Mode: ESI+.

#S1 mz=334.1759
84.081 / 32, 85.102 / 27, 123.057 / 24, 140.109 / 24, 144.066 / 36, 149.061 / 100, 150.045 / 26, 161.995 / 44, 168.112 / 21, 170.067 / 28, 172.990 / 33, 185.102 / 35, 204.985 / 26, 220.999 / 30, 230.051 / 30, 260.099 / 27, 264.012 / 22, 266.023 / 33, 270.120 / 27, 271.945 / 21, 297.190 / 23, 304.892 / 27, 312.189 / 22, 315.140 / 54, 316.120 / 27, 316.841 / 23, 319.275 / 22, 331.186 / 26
Ion formula probably C17H24N3O4+. Much of the strong signal is not assigned to this ion. Elutes at 102 s.

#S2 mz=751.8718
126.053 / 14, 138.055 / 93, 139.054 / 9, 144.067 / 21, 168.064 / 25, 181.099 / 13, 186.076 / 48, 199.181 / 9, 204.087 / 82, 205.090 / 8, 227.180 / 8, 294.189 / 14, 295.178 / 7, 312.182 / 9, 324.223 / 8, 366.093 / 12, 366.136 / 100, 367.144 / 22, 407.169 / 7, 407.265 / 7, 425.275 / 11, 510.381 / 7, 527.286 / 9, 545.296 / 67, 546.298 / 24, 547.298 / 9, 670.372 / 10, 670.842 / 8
Low-mass fragments fit 138.055 C7H8NO2+. Elutes at 159 s.

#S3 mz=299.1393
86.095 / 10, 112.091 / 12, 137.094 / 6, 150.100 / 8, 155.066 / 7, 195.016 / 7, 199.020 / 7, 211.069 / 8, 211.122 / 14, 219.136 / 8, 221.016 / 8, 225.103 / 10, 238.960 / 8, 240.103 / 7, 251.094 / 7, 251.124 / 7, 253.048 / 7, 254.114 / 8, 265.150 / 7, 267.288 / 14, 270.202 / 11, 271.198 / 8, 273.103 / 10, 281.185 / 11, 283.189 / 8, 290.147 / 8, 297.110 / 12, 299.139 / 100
Ion formula probably C17H19N2O3+. A better scan would help confirm this. Elutes at 223 s.

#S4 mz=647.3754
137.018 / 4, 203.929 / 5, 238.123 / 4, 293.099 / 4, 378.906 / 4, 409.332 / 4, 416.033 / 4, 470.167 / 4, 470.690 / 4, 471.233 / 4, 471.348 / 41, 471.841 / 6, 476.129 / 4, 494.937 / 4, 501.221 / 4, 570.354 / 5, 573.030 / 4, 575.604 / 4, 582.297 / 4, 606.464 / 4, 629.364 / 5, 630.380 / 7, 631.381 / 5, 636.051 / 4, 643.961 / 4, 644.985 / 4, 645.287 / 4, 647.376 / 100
Ion formula probably C34H56NaO10+. Elutes at 327 s.
Fragment ions: 293.099: C13H18NaO6+; 409.332: C25H45O4+; 471.233: C25H36NaO7+; 471.348: C30H47O4+; 629.364: C34H54NaO9+ loss of H2O; 647.376: C34H56NaO10+ precursor

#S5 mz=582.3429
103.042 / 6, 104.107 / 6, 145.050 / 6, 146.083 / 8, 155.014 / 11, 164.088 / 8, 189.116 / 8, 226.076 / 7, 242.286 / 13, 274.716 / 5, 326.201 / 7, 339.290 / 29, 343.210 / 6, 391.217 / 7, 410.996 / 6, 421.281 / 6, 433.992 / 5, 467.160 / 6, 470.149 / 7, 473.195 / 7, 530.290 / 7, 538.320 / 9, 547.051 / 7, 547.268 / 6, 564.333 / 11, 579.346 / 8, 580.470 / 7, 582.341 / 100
Ion formula probably C27H53NO10P+. A better scan would help confirm this. Elutes at 362 s.

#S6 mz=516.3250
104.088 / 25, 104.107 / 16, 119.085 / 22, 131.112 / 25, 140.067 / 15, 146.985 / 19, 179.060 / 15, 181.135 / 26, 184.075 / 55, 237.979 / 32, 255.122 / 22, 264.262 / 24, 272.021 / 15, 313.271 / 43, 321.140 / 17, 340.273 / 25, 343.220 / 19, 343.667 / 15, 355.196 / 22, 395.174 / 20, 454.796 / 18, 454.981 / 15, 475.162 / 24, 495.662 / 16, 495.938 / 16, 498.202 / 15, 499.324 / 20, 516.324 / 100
Low-mass fragments fit 119.085 C9H11+, 104.107 C5H14NO+. Elutes at 362 s.

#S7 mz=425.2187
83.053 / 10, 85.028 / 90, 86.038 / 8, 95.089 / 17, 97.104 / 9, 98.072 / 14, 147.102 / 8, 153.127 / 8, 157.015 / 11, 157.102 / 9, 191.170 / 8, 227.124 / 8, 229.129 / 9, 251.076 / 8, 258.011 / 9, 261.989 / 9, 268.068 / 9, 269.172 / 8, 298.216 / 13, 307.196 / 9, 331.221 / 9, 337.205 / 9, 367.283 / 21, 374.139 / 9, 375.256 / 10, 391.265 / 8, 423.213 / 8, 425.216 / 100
Low-mass fragments fit 157.102 C12H13+, 147.102 C7H15O3+. Elutes at 396 s.

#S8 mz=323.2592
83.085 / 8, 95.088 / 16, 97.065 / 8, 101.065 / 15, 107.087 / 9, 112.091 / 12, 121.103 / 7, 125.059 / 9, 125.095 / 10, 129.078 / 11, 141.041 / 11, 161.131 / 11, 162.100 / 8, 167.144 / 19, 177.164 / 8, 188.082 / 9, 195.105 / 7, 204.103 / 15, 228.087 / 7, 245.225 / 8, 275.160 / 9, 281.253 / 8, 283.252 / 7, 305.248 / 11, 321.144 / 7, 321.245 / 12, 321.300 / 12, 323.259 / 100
Ion formula C20H35O3+; adduct and structure open. Elutes at 432 s.

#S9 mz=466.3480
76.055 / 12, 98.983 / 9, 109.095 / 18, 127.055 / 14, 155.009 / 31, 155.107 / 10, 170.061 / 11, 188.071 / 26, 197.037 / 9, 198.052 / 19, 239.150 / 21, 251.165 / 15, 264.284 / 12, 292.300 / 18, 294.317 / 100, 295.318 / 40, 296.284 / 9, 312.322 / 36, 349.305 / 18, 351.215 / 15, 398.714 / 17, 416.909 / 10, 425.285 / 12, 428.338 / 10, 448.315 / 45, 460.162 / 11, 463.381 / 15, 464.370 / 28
Low-mass fragments fit 155.107 C9H15O2+, 127.055 C10H7+. Elutes at 440 s.

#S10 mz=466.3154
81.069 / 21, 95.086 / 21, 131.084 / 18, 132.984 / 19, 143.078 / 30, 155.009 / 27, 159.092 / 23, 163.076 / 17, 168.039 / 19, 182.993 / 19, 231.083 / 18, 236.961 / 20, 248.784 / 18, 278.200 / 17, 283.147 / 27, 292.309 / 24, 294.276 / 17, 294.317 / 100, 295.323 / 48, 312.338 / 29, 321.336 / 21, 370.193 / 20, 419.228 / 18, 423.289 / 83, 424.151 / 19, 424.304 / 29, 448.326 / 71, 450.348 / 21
Neutral losses: C2H2O to 424.304. Low-mass fragments fit 159.092 C10H11N2+, 95.086 C7H11+. Elutes at 442 s.

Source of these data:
Species: Homo sapiens
Mass spectrometer: impact
Time: day 0
Extract: ethanol-water (9:1)
Material: feces
Clinical group: healthy
Method: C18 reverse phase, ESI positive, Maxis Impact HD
Study: Malawi Legume Study
